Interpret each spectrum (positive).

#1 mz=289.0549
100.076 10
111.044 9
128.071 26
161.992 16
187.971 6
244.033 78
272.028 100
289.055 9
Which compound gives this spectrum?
Ion formula probably C11H18BrN2O2+. Retention time: 352 s.
Peak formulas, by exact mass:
  100.076 = C5H10NO+
  111.044 = C6H7O2+
  128.071 = C6H10NO2+
  161.992 = C5H9BrN+
  187.971 = C6H7BrNO+
  244.033 = C10H15BrNO+
  272.028 = C11H15BrNO2+
  289.055 = C11H18BrN2O2+ precursor

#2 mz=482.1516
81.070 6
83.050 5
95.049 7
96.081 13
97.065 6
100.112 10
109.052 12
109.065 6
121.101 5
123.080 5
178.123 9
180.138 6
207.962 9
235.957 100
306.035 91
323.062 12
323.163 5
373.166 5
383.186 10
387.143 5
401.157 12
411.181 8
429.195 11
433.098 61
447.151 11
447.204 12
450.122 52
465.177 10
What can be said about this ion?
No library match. No confident formula. By mass alone: 121.101 C9H13+, 109.065 C7H9O+, 100.112 C6H14N+, 97.065 C6H9O+, 96.081 C6H10N+, 95.049 C6H7O+, 83.050 C5H7O+, 81.070 C6H9+. Retention time: 353 s.

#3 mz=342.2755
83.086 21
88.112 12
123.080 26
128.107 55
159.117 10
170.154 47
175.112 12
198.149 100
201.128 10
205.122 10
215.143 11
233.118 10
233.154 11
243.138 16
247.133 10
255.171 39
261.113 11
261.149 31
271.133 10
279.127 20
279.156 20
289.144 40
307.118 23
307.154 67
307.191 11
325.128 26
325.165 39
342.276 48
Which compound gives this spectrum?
Likely formula C18H35N3O3 ([M+H]+, ion C18H36N3O3+). Retention time: 360 s.

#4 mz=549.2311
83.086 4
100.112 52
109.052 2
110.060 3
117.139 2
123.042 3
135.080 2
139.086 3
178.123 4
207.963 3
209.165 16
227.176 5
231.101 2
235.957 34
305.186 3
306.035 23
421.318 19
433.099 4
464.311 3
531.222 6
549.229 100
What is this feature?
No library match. No confident formula. Precursor loses H2O to 531.222. By mass alone: 110.060 C6H8NO+, 100.112 C6H14N+, 83.086 C6H11+. Retention time: 365 s.

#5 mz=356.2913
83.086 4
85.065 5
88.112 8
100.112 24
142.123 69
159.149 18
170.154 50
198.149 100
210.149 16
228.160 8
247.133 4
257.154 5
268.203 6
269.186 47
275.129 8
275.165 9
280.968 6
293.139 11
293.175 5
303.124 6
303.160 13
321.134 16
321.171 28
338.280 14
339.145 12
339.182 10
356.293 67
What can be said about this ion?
Likely formula C19H37N3O3 ([M+H]+, ion C19H38N3O3+). Retention time: 365 s.
Peak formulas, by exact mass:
  83.086 = C6H11+
  85.065 = C5H9O+
  88.112 = C5H14N+
  100.112 = C6H14N+
  142.123 = C8H16NO+
  159.149 = C8H19N2O+
  170.154 = C10H20NO+
  198.149 = C11H20NO2+
  210.149 = C12H20NO2+
  228.160 = C12H22NO3+
  268.203 = C14H26N3O2+
  269.186 = C14H25N2O3+
  338.280 = C19H36N3O2+
  356.293 = C19H38N3O3+ precursor

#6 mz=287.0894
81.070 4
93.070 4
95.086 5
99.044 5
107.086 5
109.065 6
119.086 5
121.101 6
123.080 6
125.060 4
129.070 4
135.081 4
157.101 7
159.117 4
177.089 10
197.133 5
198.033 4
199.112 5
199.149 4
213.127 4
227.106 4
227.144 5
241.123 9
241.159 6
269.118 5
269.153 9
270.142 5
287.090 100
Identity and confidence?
Ion formula probably C14H16NaO5+. Retention time: 367 s.
Peak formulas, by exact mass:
  81.070 = C6H9+
  93.070 = C7H9+
  95.086 = C7H11+
  99.044 = C5H7O2+
  107.086 = C8H11+
  109.065 = C7H9O+
  119.086 = C9H11+
  121.101 = C9H13+
  125.060 = C7H9O2+
  129.070 = C10H9+
  135.081 = C9H11O+
  157.101 = C12H13+
  159.117 = C12H15+
  287.090 = C14H16NaO5+ precursor

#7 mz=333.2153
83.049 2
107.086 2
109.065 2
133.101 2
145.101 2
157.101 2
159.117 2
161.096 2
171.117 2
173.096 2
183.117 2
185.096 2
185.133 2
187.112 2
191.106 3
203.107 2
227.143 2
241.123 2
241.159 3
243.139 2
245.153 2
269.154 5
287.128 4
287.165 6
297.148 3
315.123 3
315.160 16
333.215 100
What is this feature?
Ion formula probably C17H30N2NaO3+. This ion alone may not settle the call. Retention time: 370 s.

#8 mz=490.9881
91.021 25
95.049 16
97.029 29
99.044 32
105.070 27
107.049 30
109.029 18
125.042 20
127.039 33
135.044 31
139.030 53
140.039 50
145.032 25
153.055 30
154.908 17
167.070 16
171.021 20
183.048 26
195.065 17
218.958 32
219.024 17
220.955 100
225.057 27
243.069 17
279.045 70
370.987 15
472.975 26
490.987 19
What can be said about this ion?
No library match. No confident formula. By mass alone: 153.055 C8H9O3+, 127.039 C6H7O3+, 109.029 C6H5O2+, 107.049 C7H7O+, 105.070 C8H9+, 99.044 C5H7O2+, 97.029 C5H5O2+, 95.049 C6H7O+. Retention time: 372 s.

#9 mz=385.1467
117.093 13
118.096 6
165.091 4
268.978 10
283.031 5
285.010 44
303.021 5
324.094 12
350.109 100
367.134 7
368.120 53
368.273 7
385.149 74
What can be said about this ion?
Composition C16H26NaO9+; not identified further. A better scan would help confirm this. Retention time: 375 s.

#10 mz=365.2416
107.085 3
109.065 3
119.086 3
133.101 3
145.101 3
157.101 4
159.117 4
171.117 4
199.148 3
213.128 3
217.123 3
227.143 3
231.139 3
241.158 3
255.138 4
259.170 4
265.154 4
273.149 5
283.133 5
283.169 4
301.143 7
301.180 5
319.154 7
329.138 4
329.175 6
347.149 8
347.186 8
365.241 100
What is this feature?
Ion formula probably C18H34N2NaO4+. This ion alone may not settle the call. Retention time: 379 s.

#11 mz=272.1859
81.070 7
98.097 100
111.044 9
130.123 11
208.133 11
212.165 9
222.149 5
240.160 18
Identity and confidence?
Likely formula C14H25NO4 ([M+H]+, ion C14H26NO4+). Likely class: Fatty Acyls. Retention time: 379 s.
Peak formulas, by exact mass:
  81.070 = C6H9+
  98.097 = C6H12N+
  111.044 = C6H7O2+
  130.123 = C7H16NO+
  208.133 = C12H18NO2+
  212.165 = C12H22NO2+
  222.149 = C13H20NO2+
  240.160 = C13H22NO3+

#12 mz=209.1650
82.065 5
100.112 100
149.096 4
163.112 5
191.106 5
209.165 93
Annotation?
Likely formula C12H20N2O ([M+H]+, ion C12H21N2O+). Retention time: 380 s.
Peak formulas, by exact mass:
  82.065 = C5H8N+
  100.112 = C6H14N+
  149.096 = C10H13O+
  163.112 = C11H15O+
  209.165 = C12H21N2O+ precursor

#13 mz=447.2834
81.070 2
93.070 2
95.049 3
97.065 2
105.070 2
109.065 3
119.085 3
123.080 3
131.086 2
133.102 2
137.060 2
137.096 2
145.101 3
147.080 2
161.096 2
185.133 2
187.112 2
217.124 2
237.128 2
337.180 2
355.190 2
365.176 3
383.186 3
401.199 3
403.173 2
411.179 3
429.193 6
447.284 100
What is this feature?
Ion formula probably C23H40N2NaO5+. This ion alone may not settle the call. Retention time: 381 s.
Peak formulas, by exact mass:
  81.070 = C6H9+
  93.070 = C7H9+
  95.049 = C6H7O+
  97.065 = C6H9O+
  105.070 = C8H9+
  109.065 = C7H9O+
  119.085 = C9H11+
  131.086 = C10H11+
  133.102 = C10H13+
  137.060 = C8H9O2+
  137.096 = C9H13O+
  145.101 = C11H13+
  147.080 = C10H11O+
  161.096 = C11H13O+
  185.133 = C14H17+
  187.112 = C13H15O+
  237.128 = C17H17O+
  447.284 = C23H40N2NaO5+ precursor

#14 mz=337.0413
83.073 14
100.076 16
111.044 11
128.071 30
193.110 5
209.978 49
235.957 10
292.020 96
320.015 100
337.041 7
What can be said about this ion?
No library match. Ranked ion formulas (unconfirmed): C15H14ClN2O3S+ (score 0.48, explains 89%); C8H15N2NaO9P+ (score 0.43, explains 89%). Precursor loses NH3 to 320.015, CH3NO to 292.020. By mass alone: 128.071 C6H10NO2+, 111.044 C6H7O2+, 100.076 C5H10NO+. Retention time: 381 s.

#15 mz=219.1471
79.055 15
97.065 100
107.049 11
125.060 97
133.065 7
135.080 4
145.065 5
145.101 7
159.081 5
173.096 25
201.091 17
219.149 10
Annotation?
Composition C11H20N2NaO+; not identified further. This ion alone may not settle the call. Retention time: 385 s.

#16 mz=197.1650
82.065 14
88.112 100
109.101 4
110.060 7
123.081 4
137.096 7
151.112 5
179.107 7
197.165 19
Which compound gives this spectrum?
Likely formula C11H20N2O ([M+H]+, ion C11H21N2O+). Retention time: 385 s.
Peak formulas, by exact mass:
  82.065 = C5H8N+
  88.112 = C5H14N+
  109.101 = C8H13+
  110.060 = C6H8NO+
  137.096 = C9H13O+
  151.112 = C10H15O+
  197.165 = C11H21N2O+ precursor

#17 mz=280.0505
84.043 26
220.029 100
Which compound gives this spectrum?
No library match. No confident formula. Precursor loses C2H4O2 to 220.029. Retention time: 386 s.

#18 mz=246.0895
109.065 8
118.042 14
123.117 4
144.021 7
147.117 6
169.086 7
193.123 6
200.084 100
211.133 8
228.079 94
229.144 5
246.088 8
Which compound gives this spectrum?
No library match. Ranked ion formulas (unconfirmed): C10H17NO4P+ (score 0.53, explains 83%); C11H17ClNO3+ (score 0.41, explains 87%). Top candidate: [M+H]+ of C10H16NO4P. Assuming C10H17NO4P+: peaks explained: 228.079 C10H15NO3P+, 123.117 C9H15+, 109.065 C7H9O+. Precursor loses H2O to 228.079, CH2O2 to 200.084. Retention time: 402 s.

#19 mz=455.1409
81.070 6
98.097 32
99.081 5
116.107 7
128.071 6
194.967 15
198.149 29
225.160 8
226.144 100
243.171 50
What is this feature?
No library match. No confident formula. By mass alone: 128.071 C6H10NO2+, 116.107 C6H14NO+, 98.097 C6H12N+, 81.070 C6H9+. Retention time: 402 s.

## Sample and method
Source given for the study: environmental samples
MS platform: Q Exactive
Extract: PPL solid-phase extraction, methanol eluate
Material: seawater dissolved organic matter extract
Setting: dark incubation experiment
Data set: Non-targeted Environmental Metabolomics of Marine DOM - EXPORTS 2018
